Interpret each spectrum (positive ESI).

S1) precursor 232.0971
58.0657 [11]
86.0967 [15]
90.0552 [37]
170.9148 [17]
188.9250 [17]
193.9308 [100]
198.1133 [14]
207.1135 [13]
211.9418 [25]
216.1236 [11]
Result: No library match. Formula: undetermined. Small ions: 58.0657 C3H8N+. RT 1.3 min.

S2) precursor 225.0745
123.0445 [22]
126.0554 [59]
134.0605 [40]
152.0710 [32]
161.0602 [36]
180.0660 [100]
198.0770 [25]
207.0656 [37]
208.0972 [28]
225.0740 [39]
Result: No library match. Formula: undetermined. Small ions: 152.0710 C8H10NO2+, 123.0445 C7H7O2+. RT 2.0 min.

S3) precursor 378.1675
70.0655 [80] <C4H8N+>
72.0812 [84] <C4H10N+>
84.0810 [17] <C5H10N+>
86.0966 [26] <C5H12N+>
116.0709 [100] <C5H10NO2+>
120.0811 [40] <C8H10N+>
129.0662 [22] <C5H9N2O2+>
171.1495 [47] <C9H19N2O+>
260.1400 [22] <C14H18N3O2+>
279.1344 [25] <C14H19N2O4+>
Result: Likely Phe-Asp-Pro, NC(Cc1ccccc1)C(=O)NC(CC(=O)O)C(=O)N1CCCC1C(=O)O or a close isomer (C18H23N3O6, [M+H]+). RT 2.0 min.
Candidates for C18H23N3O6 [M+H]+, with the chance of each: Phe-Asp-Pro, NC(Cc1ccccc1)C(=O)NC(CC(=O)O)C(=O)N1CCCC1C(=O)O, p=73%; none of these, p=27%

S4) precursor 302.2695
67.0547 [61] <C5H7+>
79.0545 [29] <C6H7+>
81.0702 [100] <C6H9+>
93.0701 [40] <C7H9+>
95.0857 [98] <C7H11+>
107.0859 [29] <C8H11+>
109.1015 [46] <C8H13+>
121.1015 [36] <C9H13+>
135.1174 [27] <C10H15+>
149.1326 [22] <C11H17+>
Result: Best ion formula, uncertain: C17H36NO3+. RT 4.8 min.

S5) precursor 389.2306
57.0704 [10] <C4H9+>
71.0859 [12] <C5H11+>
145.1017 [17] <C11H13+>
149.0237 [100] <C8H5O3+>
150.0271 [8]
167.0344 [11] <C8H7O4+>
309.2581 [28]
310.2617 [7]
355.2638 [16]
373.2743 [8]
Result: Best ion formula, uncertain: C21H34NaO5+. RT 4.6 min.

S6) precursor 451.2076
72.0812 [13] <C4H10N+>
86.0967 [17] <C5H12N+>
180.1022 [32] <C10H14NO2+>
216.1025 [15] <C13H14NO2+>
236.0922 [13] <C12H14NO4+>
262.1078 [17] <C14H16NO4+>
290.1027 [24] <C15H16NO5+>
296.1137 [21] <C14H18NO6+>
308.1133 [100] <C15H18NO6+>
309.1172 [17]
Result: Best ion formula, uncertain: C22H31N2O8+. RT 3.3 min.

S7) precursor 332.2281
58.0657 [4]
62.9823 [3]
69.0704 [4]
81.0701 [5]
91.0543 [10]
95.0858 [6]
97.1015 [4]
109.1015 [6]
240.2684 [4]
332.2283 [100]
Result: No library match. Formula: undetermined. Small ions: 109.1015 C8H13+, 97.1015 C7H13+, 95.0858 C7H11+, 91.0543 C7H7+, 81.0701 C6H9+, 69.0704 C5H9+, 58.0657 C3H8N+. RT 6.3 min.

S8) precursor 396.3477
69.0702 [6] <C5H9+>
81.0701 [5] <C6H9+>
83.0857 [5] <C6H11+>
86.0966 [100] <C5H12N+>
87.1000 [7]
132.1024 [76] <C6H14NO2+>
133.1056 [5]
135.1170 [3]
328.2307 [13]
Result: Ion C24H46NO3+, likely [M+H]+ of C24H45NO3; structure open. Likely class: Carboxylic acids and derivatives. RT 7.0 min.

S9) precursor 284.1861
79.0546 [14] <C6H7+>
81.0703 [14] <C6H9+>
93.0700 [25] <C7H9+>
107.0859 [23] <C8H11+>
121.1015 [59] <C9H13+>
135.1174 [15] <C10H15+>
137.0968 [14] <C9H13O+>
213.1649 [15]
231.1748 [14]
249.1854 [100]
Result: Ion C15H26NO4+, likely [M+NH4]+ of C15H22O4; structure open. RT 3.9 min.

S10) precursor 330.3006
57.0704 [34] <C4H9+>
71.0859 [40] <C5H11+>
81.0701 [39] <C6H9+>
83.0857 [38] <C6H11+>
95.0856 [32] <C7H11+>
97.1014 [48] <C7H13+>
141.1279 [36] <C9H17O+>
245.2266 [33] <C18H29+>
263.2374 [33] <C18H31O+>
299.2585 [100] <C18H35O3+>
Result: Ion C19H40NO3+, likely [M+NH4]+ of C19H36O3; structure open. RT 6.8 min.

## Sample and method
Organism: Homo sapiens
MS platform: Q Exactive
Material: feces
Material form: aqueous
Extract: methanol-water (1:1)
Treatment: omnivore diet
Method: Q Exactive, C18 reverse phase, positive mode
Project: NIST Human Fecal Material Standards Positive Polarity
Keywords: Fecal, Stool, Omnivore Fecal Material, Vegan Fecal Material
